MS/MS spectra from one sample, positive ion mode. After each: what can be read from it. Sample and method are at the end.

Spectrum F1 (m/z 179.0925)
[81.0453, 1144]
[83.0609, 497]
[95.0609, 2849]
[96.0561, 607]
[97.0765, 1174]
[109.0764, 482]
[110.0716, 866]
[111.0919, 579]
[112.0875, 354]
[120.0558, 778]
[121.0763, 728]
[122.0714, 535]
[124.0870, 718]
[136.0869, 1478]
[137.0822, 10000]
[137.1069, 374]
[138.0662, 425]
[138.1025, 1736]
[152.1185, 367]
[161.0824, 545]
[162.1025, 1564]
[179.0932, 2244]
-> Ion C8H11N4O+, likely [M+H]+ of C8H10N4O; structure open. Estimated probability 0.81. Elutes at 11.1 min.
Fragment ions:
179.0932 precursor
161.0824 C8H9N4+ (loss of H2O)
138.0662 C6H8N3O+ (loss of C2H3N)
137.0822 C6H9N4+ (loss of C2H2O)
136.0869 C7H10N3+ (loss of HNCO)
124.0870 C6H10N3+ (loss of C2HNO)
122.0714 C6H8N3+ (loss of C2H3NO)
121.0763 C7H9N2+ (loss of CH2N2O)
120.0558 C6H6N3+ (loss of C2H5NO)
111.0919 C6H11N2+ (loss of C2N2O)
110.0716 C5H8N3+ (loss of C3H3NO)
109.0764 C6H9N2+ (loss of C2H2N2O)
97.0765 C5H9N2+ (loss of C3H2N2O)
96.0561 C4H6N3+ (loss of C4H5NO)
95.0609 C5H7N2+ (loss of C3H4N2O)
83.0609 C4H7N2+ (loss of C4H4N2O)
81.0453 C4H5N2+ (loss of C4H6N2O)

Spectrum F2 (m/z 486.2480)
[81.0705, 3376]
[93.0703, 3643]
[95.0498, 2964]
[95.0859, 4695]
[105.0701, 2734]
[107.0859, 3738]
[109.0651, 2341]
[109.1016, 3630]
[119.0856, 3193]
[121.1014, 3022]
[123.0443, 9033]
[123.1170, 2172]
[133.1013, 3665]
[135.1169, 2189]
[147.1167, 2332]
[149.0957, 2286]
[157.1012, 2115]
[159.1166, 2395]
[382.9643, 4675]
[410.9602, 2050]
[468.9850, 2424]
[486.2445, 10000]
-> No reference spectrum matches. Formula: undetermined. Small ions: 147.1167 C11H15+, 135.1169 C10H15+, 133.1013 C10H13+, 123.1170 C9H15+, 123.0443 C7H7O2+, 121.1014 C9H13+, 119.0856 C9H11+, 109.1016 C8H13+, 109.0651 C7H9O+, 107.0859 C8H11+, 105.0701 C8H9+, 95.0859 C7H11+, 95.0498 C6H7O+, 93.0703 C7H9+, 81.0705 C6H9+. Elutes at 10.6 min.

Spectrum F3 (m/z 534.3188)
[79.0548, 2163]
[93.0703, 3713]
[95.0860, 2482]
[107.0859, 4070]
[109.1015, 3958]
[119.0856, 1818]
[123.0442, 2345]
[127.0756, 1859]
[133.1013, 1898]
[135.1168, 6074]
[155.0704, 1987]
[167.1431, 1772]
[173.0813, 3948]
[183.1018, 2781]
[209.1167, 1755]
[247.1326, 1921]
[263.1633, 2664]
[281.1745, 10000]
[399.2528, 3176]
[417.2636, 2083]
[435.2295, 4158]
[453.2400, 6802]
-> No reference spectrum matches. Formula: undetermined. Small ions: 155.0704 C8H11O3+, 135.1168 C10H15+, 133.1013 C10H13+, 127.0756 C7H11O2+, 123.0442 C7H7O2+, 119.0856 C9H11+, 109.1015 C8H13+, 107.0859 C8H11+, 95.0860 C7H11+, 93.0703 C7H9+, 79.0548 C6H7+. Elutes at 11.0 min.

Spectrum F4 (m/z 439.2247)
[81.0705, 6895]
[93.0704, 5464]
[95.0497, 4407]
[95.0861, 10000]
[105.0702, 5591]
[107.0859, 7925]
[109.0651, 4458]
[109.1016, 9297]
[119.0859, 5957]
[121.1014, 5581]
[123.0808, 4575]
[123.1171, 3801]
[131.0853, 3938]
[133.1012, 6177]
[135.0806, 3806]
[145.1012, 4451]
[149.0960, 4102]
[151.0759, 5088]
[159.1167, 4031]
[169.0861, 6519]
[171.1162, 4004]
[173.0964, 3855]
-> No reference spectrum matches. Formula: undetermined. Small ions: 159.1167 C12H15+, 135.0806 C9H11O+, 133.1012 C10H13+, 123.1171 C9H15+, 123.0808 C8H11O+, 121.1014 C9H13+, 119.0859 C9H11+, 109.1016 C8H13+, 109.0651 C7H9O+, 107.0859 C8H11+, 105.0702 C8H9+, 95.0861 C7H11+, 95.0497 C6H7O+, 93.0704 C7H9+, 81.0705 C6H9+. Elutes at 10.5 min.

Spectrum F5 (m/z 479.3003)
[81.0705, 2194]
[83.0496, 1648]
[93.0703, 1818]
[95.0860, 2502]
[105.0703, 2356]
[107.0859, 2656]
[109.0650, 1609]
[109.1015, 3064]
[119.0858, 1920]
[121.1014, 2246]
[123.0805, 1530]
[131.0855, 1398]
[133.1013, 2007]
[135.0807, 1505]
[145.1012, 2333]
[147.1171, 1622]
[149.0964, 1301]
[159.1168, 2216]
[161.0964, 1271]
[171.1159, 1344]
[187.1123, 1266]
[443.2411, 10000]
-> Composition C27H43O7+; not identified further. Estimated probability 1.00. Elutes at 10.3 min.
Fragment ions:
187.1123 C13H15O+
161.0964 C11H13O+
159.1168 C12H15+
149.0964 C10H13O+
147.1171 C11H15+
135.0807 C9H11O+
133.1013 C10H13+
131.0855 C10H11+
123.0805 C8H11O+
121.1014 C9H13+
119.0858 C9H11+
109.1015 C8H13+
109.0650 C7H9O+
107.0859 C8H11+
105.0703 C8H9+
95.0860 C7H11+
93.0703 C7H9+
83.0496 C5H7O+
81.0705 C6H9+

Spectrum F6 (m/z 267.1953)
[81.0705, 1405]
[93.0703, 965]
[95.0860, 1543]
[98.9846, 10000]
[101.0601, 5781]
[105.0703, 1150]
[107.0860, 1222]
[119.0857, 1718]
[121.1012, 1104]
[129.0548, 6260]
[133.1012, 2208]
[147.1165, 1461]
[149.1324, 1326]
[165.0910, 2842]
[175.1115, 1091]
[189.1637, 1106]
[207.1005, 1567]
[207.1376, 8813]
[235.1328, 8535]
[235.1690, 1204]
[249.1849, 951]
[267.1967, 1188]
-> Composition C16H27O3+; not identified further. Estimated probability 0.91. Elutes at 10.2 min.
Fragment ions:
267.1967 precursor
249.1849 C16H25O2+ (loss of H2O)
207.1376 C13H19O2+ (loss of C3H8O)
189.1637 C14H21+ (loss of C2H6O3)
165.0910 C10H13O2+
149.1324 C11H17+
147.1165 C11H15+
133.1012 C10H13+
129.0548 C6H9O3+
121.1012 C9H13+
119.0857 C9H11+
107.0860 C8H11+
105.0703 C8H9+
101.0601 C5H9O2+
95.0860 C7H11+
93.0703 C7H9+
81.0705 C6H9+

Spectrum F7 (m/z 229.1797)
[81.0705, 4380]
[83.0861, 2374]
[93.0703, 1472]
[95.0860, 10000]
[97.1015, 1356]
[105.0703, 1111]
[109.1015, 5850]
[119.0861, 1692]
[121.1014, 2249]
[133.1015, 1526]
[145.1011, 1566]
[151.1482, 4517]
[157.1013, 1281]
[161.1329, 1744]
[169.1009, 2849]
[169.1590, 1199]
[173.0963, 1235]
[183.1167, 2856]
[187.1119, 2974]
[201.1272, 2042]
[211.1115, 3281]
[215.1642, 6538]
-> Ion C13H25O3+, likely [M+H]+ of C13H24O3; structure open. Estimated probability 0.87. Elutes at 9.9 min.
Fragment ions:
215.1642 C12H23O3+ (loss of CH2)
169.1590 C11H21O+ (loss of C2H4O2)
161.1329 C12H17+ (loss of CH8O3)
151.1482 C11H19+ (loss of C2H6O3)
133.1015 C10H13+ (loss of C3H12O3)
121.1014 C9H13+
119.0861 C9H11+
109.1015 C8H13+
105.0703 C8H9+
97.1015 C7H13+
95.0860 C7H11+
93.0703 C7H9+
83.0861 C6H11+
81.0705 C6H9+

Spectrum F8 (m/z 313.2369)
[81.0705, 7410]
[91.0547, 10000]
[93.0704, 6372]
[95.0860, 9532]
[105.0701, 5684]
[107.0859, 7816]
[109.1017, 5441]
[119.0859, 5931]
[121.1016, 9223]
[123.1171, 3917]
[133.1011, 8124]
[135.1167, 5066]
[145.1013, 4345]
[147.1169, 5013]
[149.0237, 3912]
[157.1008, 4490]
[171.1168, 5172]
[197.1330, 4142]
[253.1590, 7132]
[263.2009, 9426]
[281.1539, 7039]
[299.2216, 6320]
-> Ion C18H33O4+, likely [M+H]+ of C18H32O4; structure open. Estimated probability 0.82. Elutes at 10.7 min.
Fragment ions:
299.2216 C17H31O4+ (loss of CH2)
263.2009 C17H27O2+ (loss of CH6O2)
197.1330 C15H17+
171.1168 C13H15+
147.1169 C11H15+
135.1167 C10H15+
133.1011 C10H13+
123.1171 C9H15+
121.1016 C9H13+
119.0859 C9H11+
109.1017 C8H13+
107.0859 C8H11+
105.0701 C8H9+
95.0860 C7H11+
93.0704 C7H9+
91.0547 C7H7+
81.0705 C6H9+

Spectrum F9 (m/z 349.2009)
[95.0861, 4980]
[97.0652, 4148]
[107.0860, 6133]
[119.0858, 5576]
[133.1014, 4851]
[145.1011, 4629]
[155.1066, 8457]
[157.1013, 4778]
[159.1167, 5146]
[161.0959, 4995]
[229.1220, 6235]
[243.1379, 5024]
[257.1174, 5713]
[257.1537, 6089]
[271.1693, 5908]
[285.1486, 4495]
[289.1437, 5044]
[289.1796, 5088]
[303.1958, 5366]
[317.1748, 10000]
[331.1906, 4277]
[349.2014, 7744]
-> Ion C20H29O5+, likely [M+H]+ of C20H28O5; structure open. Estimated probability 0.78. Elutes at 9.9 min.
Fragment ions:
349.2014 precursor
331.1906 C20H27O4+ (loss of H2O)
317.1748 C19H25O4+ (loss of CH4O)
303.1958 C19H27O3+ (loss of CH2O2)
289.1796 C18H25O3+ (loss of C2H4O2)
289.1437 C17H21O4+ (loss of C3H8O)
285.1486 C18H21O3+ (loss of C2H8O2)
271.1693 C18H23O2+ (loss of C2H6O3)
257.1537 C17H21O2+ (loss of C3H8O3)
243.1379 C16H19O2+
229.1220 C15H17O2+
161.0959 C11H13O+
159.1167 C12H15+
155.1066 C9H15O2+
133.1014 C10H13+
119.0858 C9H11+
107.0860 C8H11+
97.0652 C6H9O+
95.0861 C7H11+

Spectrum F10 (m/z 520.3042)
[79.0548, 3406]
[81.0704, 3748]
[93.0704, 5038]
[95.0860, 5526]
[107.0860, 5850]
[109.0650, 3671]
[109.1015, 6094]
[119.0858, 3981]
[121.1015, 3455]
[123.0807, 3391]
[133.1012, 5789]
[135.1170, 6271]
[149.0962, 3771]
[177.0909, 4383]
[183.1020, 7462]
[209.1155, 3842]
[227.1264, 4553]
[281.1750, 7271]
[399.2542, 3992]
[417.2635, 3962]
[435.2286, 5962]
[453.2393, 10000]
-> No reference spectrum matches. Formula: undetermined. Small ions: 149.0962 C10H13O+, 135.1170 C10H15+, 133.1012 C10H13+, 123.0807 C8H11O+, 121.1015 C9H13+, 119.0858 C9H11+, 109.1015 C8H13+, 109.0650 C7H9O+, 107.0860 C8H11+, 95.0860 C7H11+, 93.0704 C7H9+, 81.0704 C6H9+, 79.0548 C6H7+. Elutes at 10.6 min.

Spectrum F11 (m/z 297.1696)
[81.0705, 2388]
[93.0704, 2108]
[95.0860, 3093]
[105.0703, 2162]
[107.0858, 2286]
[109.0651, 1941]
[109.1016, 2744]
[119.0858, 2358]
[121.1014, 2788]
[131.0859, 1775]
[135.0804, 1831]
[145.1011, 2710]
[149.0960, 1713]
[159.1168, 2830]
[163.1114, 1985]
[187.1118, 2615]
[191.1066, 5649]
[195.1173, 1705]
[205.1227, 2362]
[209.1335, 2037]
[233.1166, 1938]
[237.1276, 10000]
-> Best ion formula, uncertain: C16H25O5+. Estimated probability 0.84. Elutes at 10.1 min.
Fragment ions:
205.1227 C13H17O2+ (loss of C3H8O3)
195.1173 C15H15+
191.1066 C12H15O2+
187.1118 C13H15O+
163.1114 C11H15O+
159.1168 C12H15+
149.0960 C10H13O+
135.0804 C9H11O+
131.0859 C10H11+
121.1014 C9H13+
119.0858 C9H11+
109.1016 C8H13+
109.0651 C7H9O+
107.0858 C8H11+
105.0703 C8H9+
95.0860 C7H11+
93.0704 C7H9+
81.0705 C6H9+

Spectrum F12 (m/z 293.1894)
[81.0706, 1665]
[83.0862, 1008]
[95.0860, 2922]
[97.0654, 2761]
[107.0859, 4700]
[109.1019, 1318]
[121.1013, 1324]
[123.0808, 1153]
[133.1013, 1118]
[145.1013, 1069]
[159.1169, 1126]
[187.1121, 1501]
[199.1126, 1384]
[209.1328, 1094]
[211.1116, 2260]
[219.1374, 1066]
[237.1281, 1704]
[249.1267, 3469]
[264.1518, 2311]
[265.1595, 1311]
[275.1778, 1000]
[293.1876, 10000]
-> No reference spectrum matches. Formula: undetermined. Losses from the precursor: C2H4 to 265.1595, C4H8 to 237.1281. Small ions: 159.1169 C12H15+, 133.1013 C10H13+, 123.0808 C8H11O+, 121.1013 C9H13+, 109.1019 C8H13+, 107.0859 C8H11+, 97.0654 C6H9O+, 95.0860 C7H11+, 83.0862 C6H11+, 81.0706 C6H9+. Elutes at 10.9 min.

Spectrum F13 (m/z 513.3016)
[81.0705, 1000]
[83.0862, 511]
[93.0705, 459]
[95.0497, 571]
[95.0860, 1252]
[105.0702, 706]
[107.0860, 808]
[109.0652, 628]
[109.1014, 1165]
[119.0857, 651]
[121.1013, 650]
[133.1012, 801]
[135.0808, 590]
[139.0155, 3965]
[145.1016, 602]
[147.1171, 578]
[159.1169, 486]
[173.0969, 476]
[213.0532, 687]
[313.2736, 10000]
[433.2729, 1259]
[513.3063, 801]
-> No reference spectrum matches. Formula: undetermined. Small ions: 147.1171 C11H15+, 135.0808 C9H11O+, 133.1012 C10H13+, 121.1013 C9H13+, 119.0857 C9H11+, 109.1014 C8H13+, 109.0652 C7H9O+, 107.0860 C8H11+, 105.0702 C8H9+, 95.0860 C7H11+, 95.0497 C6H7O+, 83.0862 C6H11+, 81.0705 C6H9+. Elutes at 10.3 min.

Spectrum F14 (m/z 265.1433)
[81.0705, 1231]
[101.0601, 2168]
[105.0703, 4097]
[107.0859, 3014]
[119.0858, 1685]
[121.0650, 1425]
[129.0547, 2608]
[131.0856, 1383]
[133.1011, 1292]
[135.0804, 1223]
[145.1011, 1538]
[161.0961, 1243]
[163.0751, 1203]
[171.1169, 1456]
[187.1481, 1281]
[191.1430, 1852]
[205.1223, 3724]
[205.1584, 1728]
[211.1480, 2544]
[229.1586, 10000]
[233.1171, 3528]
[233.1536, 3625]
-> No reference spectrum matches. Formula: undetermined. Losses from the precursor: CH4O to 233.1171, C2H4O2 to 205.1223, C2H2O3 to 191.1430, C6H10O4 to 119.0858. Small ions: 171.1169 C13H15+, 133.1011 C10H13+, 131.0856 C10H11+, 129.0547 C6H9O3+, 121.0650 C8H9O+, 119.0858 C9H11+, 107.0859 C8H11+, 105.0703 C8H9+, 101.0601 C5H9O2+, 81.0705 C6H9+. Elutes at 10.1 min.

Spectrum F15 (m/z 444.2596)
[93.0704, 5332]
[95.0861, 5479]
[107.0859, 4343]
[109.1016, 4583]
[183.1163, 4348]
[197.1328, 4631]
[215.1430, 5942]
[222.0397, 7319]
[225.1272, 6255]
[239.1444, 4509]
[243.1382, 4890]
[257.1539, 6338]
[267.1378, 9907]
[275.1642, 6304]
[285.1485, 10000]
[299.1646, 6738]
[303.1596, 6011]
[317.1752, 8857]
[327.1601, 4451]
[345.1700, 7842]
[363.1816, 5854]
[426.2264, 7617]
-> Composition C22H38NO8+; not identified further. Estimated probability 0.99. Elutes at 10.4 min.
Fragment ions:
426.2264 C22H34O8+•
363.1816 C20H27O6+ (loss of C2H11NO2)
345.1700 C20H25O5+ (loss of C2H13NO3)
327.1601 C20H23O4+
317.1752 C19H25O4+
299.1646 C19H23O3+
243.1382 C16H19O2+
239.1444 C17H19O+
225.1272 C16H17O+
222.0397 C10H8NO5+
215.1430 C15H19O+
197.1328 C15H17+
109.1016 C8H13+
107.0859 C8H11+
95.0861 C7H11+
93.0704 C7H9+

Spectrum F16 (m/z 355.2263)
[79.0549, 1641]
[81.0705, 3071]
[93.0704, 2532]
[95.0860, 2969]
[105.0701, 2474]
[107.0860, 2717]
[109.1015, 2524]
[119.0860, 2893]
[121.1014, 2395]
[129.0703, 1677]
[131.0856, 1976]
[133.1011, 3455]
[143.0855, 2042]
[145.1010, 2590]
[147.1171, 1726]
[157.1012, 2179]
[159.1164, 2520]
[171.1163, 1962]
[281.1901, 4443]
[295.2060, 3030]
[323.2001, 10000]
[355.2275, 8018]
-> Composition C23H31O3+; not identified further. Estimated probability 1.00. Elutes at 10.8 min.
Fragment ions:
355.2275 precursor
295.2060 C21H27O+ (loss of C2H4O2)
281.1901 C20H25O+ (loss of C3H6O2)
159.1164 C12H15+
147.1171 C11H15+
143.0855 C11H11+
133.1011 C10H13+
131.0856 C10H11+
129.0703 C10H9+
121.1014 C9H13+
119.0860 C9H11+
109.1015 C8H13+
107.0860 C8H11+
105.0701 C8H9+
95.0860 C7H11+
93.0704 C7H9+
81.0705 C6H9+
79.0549 C6H7+

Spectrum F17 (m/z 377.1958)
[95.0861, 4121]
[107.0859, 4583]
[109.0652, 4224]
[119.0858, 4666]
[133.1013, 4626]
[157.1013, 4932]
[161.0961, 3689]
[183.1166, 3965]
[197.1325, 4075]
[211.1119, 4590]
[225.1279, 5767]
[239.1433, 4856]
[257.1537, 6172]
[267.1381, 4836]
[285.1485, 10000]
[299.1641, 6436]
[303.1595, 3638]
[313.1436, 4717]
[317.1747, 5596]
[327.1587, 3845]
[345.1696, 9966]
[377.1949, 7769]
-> Ion C21H29O6+, likely [M+H]+ of C21H28O6; structure open. Estimated probability 0.87. Elutes at 9.8 min.
Fragment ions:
377.1949 precursor
345.1696 C20H25O5+ (loss of CH4O)
317.1747 C19H25O4+ (loss of C2H4O2)
313.1436 C19H21O4+ (loss of C2H8O2)
303.1595 C18H23O4+ (loss of C3H6O2)
299.1641 C19H23O3+ (loss of C2H6O3)
285.1485 C18H21O3+ (loss of C3H8O3)
267.1381 C18H19O2+
257.1537 C17H21O2+
239.1433 C17H19O+
225.1279 C16H17O+
211.1119 C15H15O+
197.1325 C15H17+
183.1166 C14H15+
161.0961 C11H13O+
133.1013 C10H13+
119.0858 C9H11+
109.0652 C7H9O+
107.0859 C8H11+
95.0861 C7H11+

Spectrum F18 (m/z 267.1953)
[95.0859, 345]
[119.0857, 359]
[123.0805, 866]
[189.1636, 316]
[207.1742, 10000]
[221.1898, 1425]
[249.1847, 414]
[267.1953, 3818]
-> Ion C16H27O3+, likely [M+H]+ of C16H26O3; structure open. Estimated probability 0.78. Elutes at 10.6 min.
Fragment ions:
267.1953 precursor
221.1898 C15H25O+ (loss of CH2O2)
207.1742 C14H23O+ (loss of C2H4O2)
123.0805 C8H11O+
Candidates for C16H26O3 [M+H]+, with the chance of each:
CCCCCCCc1oc(CCC(=O)O)c(C)c1C (in silico) 13%
CCCCCCc1oc(CCCC(=O)O)c(C)c1C (in silico) 3%
none of these 84%

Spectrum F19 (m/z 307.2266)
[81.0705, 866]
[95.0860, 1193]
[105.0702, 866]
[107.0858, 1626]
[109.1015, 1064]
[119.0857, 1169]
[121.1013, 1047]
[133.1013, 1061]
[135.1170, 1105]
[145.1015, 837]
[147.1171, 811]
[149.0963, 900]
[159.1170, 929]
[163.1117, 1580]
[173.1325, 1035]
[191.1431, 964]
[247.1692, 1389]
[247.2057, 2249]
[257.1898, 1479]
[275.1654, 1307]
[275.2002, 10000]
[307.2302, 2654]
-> Ion C19H31O3+, likely [M+H]+ of C19H30O3; structure open. Estimated probability 0.90. Elutes at 10.7 min.
Fragment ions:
307.2302 precursor
247.2057 C17H27O+ (loss of C2H4O2)
247.1692 C16H23O2+ (loss of C3H8O)
191.1431 C13H19O+
173.1325 C13H17+
163.1117 C11H15O+
159.1170 C12H15+
149.0963 C10H13O+
147.1171 C11H15+
135.1170 C10H15+
133.1013 C10H13+
121.1013 C9H13+
119.0857 C9H11+
109.1015 C8H13+
107.0858 C8H11+
105.0702 C8H9+
95.0860 C7H11+
81.0705 C6H9+

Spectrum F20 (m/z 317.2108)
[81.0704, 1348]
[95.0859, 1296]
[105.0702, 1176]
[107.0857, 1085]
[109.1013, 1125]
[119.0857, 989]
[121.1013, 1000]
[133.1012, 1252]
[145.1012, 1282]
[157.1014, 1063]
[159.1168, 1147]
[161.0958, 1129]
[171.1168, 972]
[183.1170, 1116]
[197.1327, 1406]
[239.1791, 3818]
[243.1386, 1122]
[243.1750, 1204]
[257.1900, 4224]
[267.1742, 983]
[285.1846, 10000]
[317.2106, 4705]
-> Composition C20H29O3+; not identified further. Estimated probability 1.00. Elutes at 10.7 min.
Fragment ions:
317.2106 precursor
267.1742 C19H23O+ (loss of CH6O2)
257.1900 C18H25O+ (loss of C2H4O2)
243.1750 C17H23O+ (loss of C3H6O2)
243.1386 C16H19O2+ (loss of C4H10O)
197.1327 C15H17+
183.1170 C14H15+
171.1168 C13H15+
161.0958 C11H13O+
159.1168 C12H15+
133.1012 C10H13+
121.1013 C9H13+
119.0857 C9H11+
109.1013 C8H13+
107.0857 C8H11+
105.0702 C8H9+
95.0859 C7H11+
81.0704 C6H9+

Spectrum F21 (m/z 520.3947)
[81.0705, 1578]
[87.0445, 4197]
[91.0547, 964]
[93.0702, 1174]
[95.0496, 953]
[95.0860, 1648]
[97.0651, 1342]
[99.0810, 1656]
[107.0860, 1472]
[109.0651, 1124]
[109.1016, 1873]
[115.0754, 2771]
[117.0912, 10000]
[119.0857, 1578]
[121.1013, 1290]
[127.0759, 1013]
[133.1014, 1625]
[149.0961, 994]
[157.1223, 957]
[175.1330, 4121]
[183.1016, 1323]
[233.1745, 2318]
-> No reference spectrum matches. Formula candidates: C26H54N3O7+ (score 0.36, explains 100%). Small ions: 133.1014 C10H13+, 127.0759 C7H11O2+, 121.1013 C9H13+, 119.0857 C9H11+, 117.0912 C6H13O2+, 115.0754 C6H11O2+, 109.1016 C8H13+, 109.0651 C7H9O+, 107.0860 C8H11+, 99.0810 C6H11O+, 97.0651 C6H9O+, 95.0860 C7H11+, 95.0496 C6H7O+, 93.0702 C7H9+, 91.0547 C7H7+, 87.0445 C4H7O2+, 81.0705 C6H9+. Elutes at 10.8 min.

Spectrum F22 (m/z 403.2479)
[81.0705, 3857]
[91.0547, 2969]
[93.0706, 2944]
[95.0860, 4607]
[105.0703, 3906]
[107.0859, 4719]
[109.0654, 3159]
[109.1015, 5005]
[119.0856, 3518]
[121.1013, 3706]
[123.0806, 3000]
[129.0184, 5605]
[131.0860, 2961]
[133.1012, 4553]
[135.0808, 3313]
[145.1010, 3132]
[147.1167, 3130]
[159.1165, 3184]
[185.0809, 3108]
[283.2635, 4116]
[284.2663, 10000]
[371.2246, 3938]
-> Ion C24H35O5+, likely [M+H]+ of C24H34O5; structure open. Estimated probability 0.74. Elutes at 10.4 min.
Fragment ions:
185.0809 C9H13O4+
159.1165 C12H15+
147.1167 C11H15+
135.0808 C9H11O+
133.1012 C10H13+
131.0860 C10H11+
129.0184 C5H5O4+
123.0806 C8H11O+
121.1013 C9H13+
119.0856 C9H11+
109.1015 C8H13+
109.0654 C7H9O+
107.0859 C8H11+
105.0703 C8H9+
95.0860 C7H11+
93.0706 C7H9+
91.0547 C7H7+
81.0705 C6H9+

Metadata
Source given for the study: environmental samples
Mass spectrometer: Q Exactive
Preparation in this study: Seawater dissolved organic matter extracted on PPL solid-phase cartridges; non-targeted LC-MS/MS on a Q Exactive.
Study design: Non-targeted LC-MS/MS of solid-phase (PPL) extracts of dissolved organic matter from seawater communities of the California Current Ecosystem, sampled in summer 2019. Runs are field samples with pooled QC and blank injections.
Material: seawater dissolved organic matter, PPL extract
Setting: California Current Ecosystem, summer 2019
Extract: PPL solid-phase extraction
Data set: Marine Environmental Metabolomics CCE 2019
